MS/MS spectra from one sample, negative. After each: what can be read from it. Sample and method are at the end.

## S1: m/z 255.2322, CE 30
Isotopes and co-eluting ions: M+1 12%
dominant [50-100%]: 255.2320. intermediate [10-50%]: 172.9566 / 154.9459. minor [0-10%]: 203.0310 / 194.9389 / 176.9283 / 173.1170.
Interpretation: Tentative composition C16H31O2-. Retention time: 11.4 min.

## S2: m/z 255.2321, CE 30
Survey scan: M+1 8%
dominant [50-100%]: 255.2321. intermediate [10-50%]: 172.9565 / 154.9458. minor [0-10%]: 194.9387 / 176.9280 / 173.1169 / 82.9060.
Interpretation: Tentative composition C16H31O2-. Retention time: 11.4 min.

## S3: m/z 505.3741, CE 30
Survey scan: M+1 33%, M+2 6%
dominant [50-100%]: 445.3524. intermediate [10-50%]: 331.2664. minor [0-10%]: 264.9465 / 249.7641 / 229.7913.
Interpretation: Tentative composition C27H53O8-. (p = 0.74). Retention time: 11.4 min.
Peak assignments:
  m/z 445.3524 C25H49O6- (loss of C2H4O2)

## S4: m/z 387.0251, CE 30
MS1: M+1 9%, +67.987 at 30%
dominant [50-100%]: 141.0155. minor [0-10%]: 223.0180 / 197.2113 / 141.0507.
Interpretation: Probably not a sample metabolite as such: salt cluster ion, C10H15O10Na4-. (p = 0.79). Retention time: 11.4 min.

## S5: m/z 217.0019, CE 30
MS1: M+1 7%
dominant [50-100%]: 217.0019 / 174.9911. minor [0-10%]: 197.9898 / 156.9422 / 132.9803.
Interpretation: Precursor loses C2H2O to 174.9911. Tentative formulas, best first: C6H6N2O5P- 0.14. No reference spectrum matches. Retention time: 11.4 min.

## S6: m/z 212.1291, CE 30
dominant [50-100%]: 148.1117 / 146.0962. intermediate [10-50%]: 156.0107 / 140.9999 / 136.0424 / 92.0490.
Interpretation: No confident formula. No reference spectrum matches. The spectrum may be mixed. Retention time: 11.4 min.

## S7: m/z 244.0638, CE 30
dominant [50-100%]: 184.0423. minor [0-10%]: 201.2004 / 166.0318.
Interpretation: Tentative composition C10H14NO4S-. (p = 0.77). Retention time: 11.4 min.
Peak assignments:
  m/z 166.0318 C8H8NOS- (loss of C2H6O3)
  m/z 184.0423 C8H10NO2S- (loss of C2H4O2)

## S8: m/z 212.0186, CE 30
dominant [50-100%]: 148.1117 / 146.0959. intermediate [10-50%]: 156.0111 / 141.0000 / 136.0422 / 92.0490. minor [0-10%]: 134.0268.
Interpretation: No confident formula. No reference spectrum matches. The spectrum may be mixed. Retention time: 11.4 min.

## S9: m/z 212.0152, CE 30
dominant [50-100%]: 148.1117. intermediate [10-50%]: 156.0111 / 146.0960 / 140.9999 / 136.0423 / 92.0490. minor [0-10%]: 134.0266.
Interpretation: No confident formula. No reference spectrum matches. The spectrum may be mixed. Retention time: 11.4 min.

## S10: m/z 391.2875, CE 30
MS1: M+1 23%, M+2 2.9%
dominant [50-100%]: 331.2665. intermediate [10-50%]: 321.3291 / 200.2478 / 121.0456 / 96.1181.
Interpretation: Tentative composition C21H43O4S-. This scan alone may not settle the call. (p = 0.77). Retention time: 11.4 min.
Peak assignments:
  m/z 331.2665 C19H39O2S- (loss of C2H4O2)

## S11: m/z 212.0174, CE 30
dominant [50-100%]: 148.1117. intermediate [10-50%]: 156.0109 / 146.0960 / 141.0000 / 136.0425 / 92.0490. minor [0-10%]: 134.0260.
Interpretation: No confident formula. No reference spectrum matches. The spectrum may be mixed. Retention time: 11.4 min.

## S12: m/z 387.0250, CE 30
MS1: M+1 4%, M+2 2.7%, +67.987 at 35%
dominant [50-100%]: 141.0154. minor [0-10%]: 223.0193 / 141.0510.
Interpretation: Probably not a sample metabolite as such: salt cluster ion, C10H15O10Na4-. (p = 0.79). Retention time: 11.4 min.

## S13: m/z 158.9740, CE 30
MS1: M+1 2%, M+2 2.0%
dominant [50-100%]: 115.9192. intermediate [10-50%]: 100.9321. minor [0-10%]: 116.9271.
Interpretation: Reads as inorganic or metal-containing ion. (p = 0.80). Retention time: 11.4 min.

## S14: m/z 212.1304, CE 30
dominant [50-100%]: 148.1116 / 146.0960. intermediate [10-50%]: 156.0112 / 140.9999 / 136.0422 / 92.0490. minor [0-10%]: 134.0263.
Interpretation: No confident formula. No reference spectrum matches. The spectrum may be mixed. Retention time: 11.4 min.

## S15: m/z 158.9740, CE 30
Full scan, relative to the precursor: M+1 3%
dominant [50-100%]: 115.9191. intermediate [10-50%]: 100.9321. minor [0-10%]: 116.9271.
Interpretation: Reads as inorganic or metal-containing ion. (p = 0.80). Retention time: 11.4 min.

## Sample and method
Mass spectrometer: Thermo Q Exactive Plus Orbitrap
This injection: method: CSH, negative mode; run type: pooled QC; material: Jejunum
Data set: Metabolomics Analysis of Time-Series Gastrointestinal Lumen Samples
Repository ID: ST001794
